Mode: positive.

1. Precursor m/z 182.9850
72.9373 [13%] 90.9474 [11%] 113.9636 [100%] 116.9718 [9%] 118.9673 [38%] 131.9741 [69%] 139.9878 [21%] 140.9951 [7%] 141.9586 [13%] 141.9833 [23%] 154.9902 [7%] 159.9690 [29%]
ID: Likely inorganic or metal-containing ion. Confidence 0.80. Eluted at 11.1 min.

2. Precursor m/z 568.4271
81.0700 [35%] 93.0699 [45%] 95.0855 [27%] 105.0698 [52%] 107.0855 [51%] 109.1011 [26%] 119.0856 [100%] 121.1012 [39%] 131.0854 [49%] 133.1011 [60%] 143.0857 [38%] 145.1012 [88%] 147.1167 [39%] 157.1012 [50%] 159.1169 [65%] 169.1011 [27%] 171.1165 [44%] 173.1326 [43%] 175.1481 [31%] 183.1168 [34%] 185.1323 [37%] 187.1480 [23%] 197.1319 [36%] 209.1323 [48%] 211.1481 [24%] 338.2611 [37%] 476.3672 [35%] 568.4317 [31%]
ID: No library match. Candidate ion formulas, none certain: C36H59NO2P+ 0.14. Eluted at 10.2 min.

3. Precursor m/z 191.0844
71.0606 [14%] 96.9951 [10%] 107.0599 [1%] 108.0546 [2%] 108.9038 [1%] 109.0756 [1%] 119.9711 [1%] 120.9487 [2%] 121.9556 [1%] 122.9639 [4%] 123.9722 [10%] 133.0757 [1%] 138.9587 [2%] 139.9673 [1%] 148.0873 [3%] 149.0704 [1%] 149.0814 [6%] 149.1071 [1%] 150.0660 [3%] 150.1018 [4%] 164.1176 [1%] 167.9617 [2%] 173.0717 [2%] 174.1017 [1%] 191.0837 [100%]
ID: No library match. Formula: undetermined. Eluted at 10.2 min.

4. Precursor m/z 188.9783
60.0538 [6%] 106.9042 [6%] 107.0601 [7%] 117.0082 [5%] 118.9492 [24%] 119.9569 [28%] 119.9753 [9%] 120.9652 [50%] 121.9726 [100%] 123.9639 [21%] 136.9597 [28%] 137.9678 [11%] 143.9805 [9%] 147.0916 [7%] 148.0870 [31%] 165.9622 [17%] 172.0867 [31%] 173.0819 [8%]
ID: Likely inorganic or metal-containing ion. Confidence 0.80. Eluted at 10.5 min.

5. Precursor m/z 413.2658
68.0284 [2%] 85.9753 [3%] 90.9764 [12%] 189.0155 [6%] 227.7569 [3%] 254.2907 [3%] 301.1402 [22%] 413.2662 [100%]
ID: Tentatively Dioctyl Phthalate, CCCCCCCCOC(=O)c1ccccc1C(=O)OCCCCCCCC or a related isomer (C24H38O4, [M+Na]+). Likely class: Benzene and substituted derivatives. Confidence 0.55. Eluted at 10.2 min.
Possible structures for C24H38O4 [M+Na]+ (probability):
Dioctyl Phthalate, CCCCCCCCOC(=O)c1ccccc1C(=O)OCCCCCCCC, p=0.55
Diisooctyl phthalate, CC(C)CCCCCOC(=O)c1ccccc1C(=O)OCCCCCC(C)C, p=0.07
other, p=0.38
Assigned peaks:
m/z 189.0155 C8H6NaO4+
m/z 301.1402 C16H22NaO4+
m/z 413.2662 precursor

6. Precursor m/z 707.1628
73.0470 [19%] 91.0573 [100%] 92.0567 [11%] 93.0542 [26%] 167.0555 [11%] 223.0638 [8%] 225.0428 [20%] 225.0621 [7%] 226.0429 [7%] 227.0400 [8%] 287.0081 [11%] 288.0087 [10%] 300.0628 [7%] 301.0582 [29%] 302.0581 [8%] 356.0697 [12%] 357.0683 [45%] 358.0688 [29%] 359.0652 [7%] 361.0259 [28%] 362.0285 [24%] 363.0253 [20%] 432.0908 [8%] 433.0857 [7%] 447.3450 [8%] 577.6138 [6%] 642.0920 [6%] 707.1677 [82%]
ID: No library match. Candidate ion formulas, none certain: C32H35O16S+ 0.72. If right, neutral C32H34O16S, [M+H]+. Under C32H35O16S+: fragment formulas: 361.0259 C9H13O15+, 359.0652 C11H19O11S+, 301.0582 C9H17O9S+, 287.0081 C7H11O10S+, 227.0400 C6H11O9+, 225.0428 C7H13O6S+, 223.0638 C8H15O5S+, 167.0555 C5H11O6+, 93.0542 C3H9O3+, 91.0573 C4H11S+. Eluted at 10.5 min.

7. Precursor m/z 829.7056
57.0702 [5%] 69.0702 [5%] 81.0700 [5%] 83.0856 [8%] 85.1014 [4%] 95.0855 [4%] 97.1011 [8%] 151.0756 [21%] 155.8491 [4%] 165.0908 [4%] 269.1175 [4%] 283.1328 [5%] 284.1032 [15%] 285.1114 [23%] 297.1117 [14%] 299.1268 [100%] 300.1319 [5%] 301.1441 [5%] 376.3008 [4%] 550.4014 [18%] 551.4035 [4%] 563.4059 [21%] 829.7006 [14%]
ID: Tentative composition C56H93O4+. A better scan would help confirm this. Confidence 0.69. Eluted at 11.0 min.
Assigned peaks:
m/z 57.0702 C4H9+
m/z 69.0702 C5H9+
m/z 81.0700 C6H9+
m/z 83.0856 C6H11+
m/z 97.1011 C7H13+
m/z 151.0756 C9H11O2+
m/z 283.1328 C18H19O3+
m/z 284.1032 C17H16O4+•
m/z 285.1114 C17H17O4+
m/z 297.1117 C18H17O4+
m/z 299.1268 C18H19O4+
m/z 301.1441 C18H21O4+
m/z 550.4014 C36H54O4+•
m/z 829.7006 precursor

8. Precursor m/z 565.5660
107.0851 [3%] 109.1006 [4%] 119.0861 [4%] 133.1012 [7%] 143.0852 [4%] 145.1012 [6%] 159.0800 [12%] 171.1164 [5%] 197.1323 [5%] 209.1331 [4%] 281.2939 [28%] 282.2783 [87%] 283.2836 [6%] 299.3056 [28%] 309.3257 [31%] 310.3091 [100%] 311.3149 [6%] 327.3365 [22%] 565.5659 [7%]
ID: [M+H]+ of C36H72N2O2; probably N-[2-(hexadecanoylamino)ethyl]octadecanamide, CCCCCCCCCCCCCCCCCC(=O)NCCNC(=O)CCCCCCCCCCCCCCC or a near isomer. Confidence 0.73. Eluted at 10.2 min.
Possible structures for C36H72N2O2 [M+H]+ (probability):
N-[2-(hexadecanoylamino)ethyl]octadecanamide, CCCCCCCCCCCCCCCCCC(=O)NCCNC(=O)CCCCCCCCCCCCCCC, p=0.73
other, p=0.27
Assigned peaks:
m/z 109.1006 C8H13+
m/z 133.1012 C10H13+
m/z 145.1012 C11H13+
m/z 171.1164 C13H15+
m/z 281.2939 C18H37N2+
m/z 282.2783 C18H36NO+
m/z 299.3056 C18H39N2O+
m/z 309.3257 C20H41N2+
m/z 310.3091 C20H40NO+
m/z 327.3365 C20H43N2O+
m/z 565.5659 precursor

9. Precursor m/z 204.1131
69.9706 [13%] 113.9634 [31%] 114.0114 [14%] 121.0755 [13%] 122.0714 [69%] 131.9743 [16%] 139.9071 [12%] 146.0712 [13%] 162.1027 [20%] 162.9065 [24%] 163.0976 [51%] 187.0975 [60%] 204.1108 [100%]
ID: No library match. Formula: undetermined. Neutral losses: C2H2O to 162.1027. Eluted at 10.3 min.

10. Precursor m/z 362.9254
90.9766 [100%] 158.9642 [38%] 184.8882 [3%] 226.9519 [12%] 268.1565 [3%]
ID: Likely inorganic or metal-containing ion. Confidence 0.80. Eluted at 10.2 min.

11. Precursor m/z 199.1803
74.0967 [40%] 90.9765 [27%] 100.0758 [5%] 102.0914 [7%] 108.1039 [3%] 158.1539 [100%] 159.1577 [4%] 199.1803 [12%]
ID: Tentative composition C11H23N2O+. Confidence 0.89. Eluted at 10.4 min.
Assigned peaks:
m/z 74.0967 C4H12N+
m/z 100.0758 C5H10NO+ loss of C6H13N
m/z 102.0914 C5H12NO+ loss of C6H11N
m/z 158.1539 C9H20NO+ loss of C2H3N
m/z 199.1803 precursor

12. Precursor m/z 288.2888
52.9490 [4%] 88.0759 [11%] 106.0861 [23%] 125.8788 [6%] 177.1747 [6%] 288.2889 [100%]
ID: The ion is C17H38NO2+. Confidence 0.99. Eluted at 11.3 min.
Possible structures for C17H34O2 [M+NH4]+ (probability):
FA 17:0, CCCCCCCCCCCCCCCCC(=O)O, p=0.30
Methyl hexadecanoate, CCCCCCCCCCCCCCCC(=O)OC, p=0.16
other, p=0.54
Assigned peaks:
m/z 88.0759 C4H10NO+
m/z 106.0861 C4H12NO2+
m/z 288.2889 precursor

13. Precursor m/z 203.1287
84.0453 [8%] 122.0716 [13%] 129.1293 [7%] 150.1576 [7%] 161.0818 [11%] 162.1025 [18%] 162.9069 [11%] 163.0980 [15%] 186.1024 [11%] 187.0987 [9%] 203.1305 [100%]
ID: The ion is C11H15N4+. A better scan would help confirm this. Confidence 0.91. Eluted at 10.3 min.
Assigned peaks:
m/z 122.0716 C6H8N3+ loss of C5H7N
m/z 161.0818 C8H9N4+ loss of C3H6
m/z 162.1025 C9H12N3+ loss of C2H3N
m/z 163.0980 C8H11N4+ loss of C3H4
m/z 186.1024 C11H12N3+ loss of NH3
m/z 187.0987 C10H11N4+ loss of CH4
m/z 203.1305 precursor

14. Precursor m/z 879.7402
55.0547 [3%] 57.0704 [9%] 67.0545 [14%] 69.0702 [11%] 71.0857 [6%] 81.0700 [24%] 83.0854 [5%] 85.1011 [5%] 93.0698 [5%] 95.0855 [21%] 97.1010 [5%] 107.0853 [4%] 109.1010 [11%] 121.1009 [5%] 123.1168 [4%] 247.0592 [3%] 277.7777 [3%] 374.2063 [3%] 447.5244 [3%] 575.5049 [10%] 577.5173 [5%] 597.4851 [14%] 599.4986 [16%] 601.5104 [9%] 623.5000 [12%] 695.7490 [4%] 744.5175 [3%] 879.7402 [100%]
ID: Likely formula C55H100O6 ([M+Na]+, ion C55H100NaO6+). Likely class: Glycerolipids. Confidence 0.89. Eluted at 11.2 min.
Assigned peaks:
m/z 55.0547 C4H7+
m/z 57.0704 C4H9+
m/z 67.0545 C5H7+
m/z 69.0702 C5H9+
m/z 71.0857 C5H11+
m/z 81.0700 C6H9+
m/z 83.0854 C6H11+
m/z 85.1011 C6H13+
m/z 93.0698 C7H9+
m/z 95.0855 C7H11+
m/z 97.1010 C7H13+
m/z 107.0853 C8H11+
m/z 109.1010 C8H13+
m/z 121.1009 C9H13+
m/z 123.1168 C9H15+
m/z 374.2063 C20H31NaO5+•
m/z 575.5049 C37H67O4+
m/z 599.4986 C37H68NaO4+
m/z 623.5000 C39H68NaO4+
m/z 879.7402 precursor

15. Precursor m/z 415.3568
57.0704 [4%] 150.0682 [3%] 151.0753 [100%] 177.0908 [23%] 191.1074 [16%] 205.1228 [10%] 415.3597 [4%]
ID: The ion is C28H47O2+. A better scan would help confirm this. Confidence 0.94. Eluted at 11.0 min.
Assigned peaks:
m/z 57.0704 C4H9+
m/z 151.0753 C9H11O2+
m/z 177.0908 C11H13O2+
m/z 191.1074 C12H15O2+
m/z 205.1228 C13H17O2+
m/z 415.3597 precursor

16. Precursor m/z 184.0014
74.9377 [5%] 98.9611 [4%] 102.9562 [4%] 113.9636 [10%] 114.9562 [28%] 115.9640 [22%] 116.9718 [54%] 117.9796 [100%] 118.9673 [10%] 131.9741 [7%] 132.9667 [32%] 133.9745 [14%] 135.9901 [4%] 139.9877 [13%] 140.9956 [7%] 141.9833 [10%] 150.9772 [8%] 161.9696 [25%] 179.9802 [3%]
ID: Likely inorganic or metal-containing ion. Confidence 0.80. Eluted at 10.2 min.

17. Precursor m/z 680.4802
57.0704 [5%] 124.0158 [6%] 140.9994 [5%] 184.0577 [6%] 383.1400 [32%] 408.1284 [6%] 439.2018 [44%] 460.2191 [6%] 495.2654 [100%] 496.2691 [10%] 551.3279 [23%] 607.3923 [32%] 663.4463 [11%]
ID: Likely Tris(2,4-di-tert-butylphenyl)phosphate, CC(C)(C)c1ccc(OP(=O)(Oc2ccc(C(C)(C)C)cc2C(C)(C)C)Oc2ccc(C(C)(C)C)cc2C(C)(C)C)c(C(C)(C)C)c1 (C42H63O4P, [M+NH4]+). Likely class: Organic phosphoric acids and derivatives. Confidence 0.84. Eluted at 11.7 min.
Possible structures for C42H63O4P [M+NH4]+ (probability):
Tris(2,4-di-tert-butylphenyl)phosphate, CC(C)(C)c1ccc(OP(=O)(Oc2ccc(C(C)(C)C)cc2C(C)(C)C)Oc2ccc(C(C)(C)C)cc2C(C)(C)C)c(C(C)(C)C)c1, p=0.84
other, p=0.16
Assigned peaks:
m/z 57.0704 C4H9+ from *C(C)(C)C
m/z 383.1400 C22H24O4P+
m/z 439.2018 C26H32O4P+
m/z 495.2654 C30H40O4P+
m/z 551.3279 C34H48O4P+
m/z 607.3923 C38H56O4P+ loss of C4H11N

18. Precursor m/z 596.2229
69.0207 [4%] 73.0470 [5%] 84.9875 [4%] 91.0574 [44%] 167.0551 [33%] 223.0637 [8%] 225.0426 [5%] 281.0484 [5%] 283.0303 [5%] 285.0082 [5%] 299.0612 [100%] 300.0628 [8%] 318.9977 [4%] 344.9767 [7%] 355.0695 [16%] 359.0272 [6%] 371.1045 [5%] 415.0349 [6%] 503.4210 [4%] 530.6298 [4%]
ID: Likely siloxane background ion. Confidence 0.95. Eluted at 10.6 min.

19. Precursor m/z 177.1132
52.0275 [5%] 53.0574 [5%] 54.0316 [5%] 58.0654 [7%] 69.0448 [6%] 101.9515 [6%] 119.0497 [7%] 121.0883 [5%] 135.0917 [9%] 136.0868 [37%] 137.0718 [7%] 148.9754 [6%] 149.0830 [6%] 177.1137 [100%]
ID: Tentative composition C9H13N4+. Confidence 0.76. Eluted at 10.6 min.
Assigned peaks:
m/z 58.0654 C3H8N+
m/z 69.0448 C3H5N2+
m/z 121.0883 C8H11N+•
m/z 135.0917 C8H11N2+ loss of CH2N2
m/z 136.0868 C7H10N3+ loss of C2H3N
m/z 149.0830 C7H9N4+ loss of C2H4
m/z 177.1137 precursor

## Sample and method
Sample origin: Homo sapiens
Instrument: Q Exactive
Material: serum (NIST SRM 1950)
Dose: dilution factor 5
Method: Luna 1.6 um C18 PS
Extract: 80% ethanol
Data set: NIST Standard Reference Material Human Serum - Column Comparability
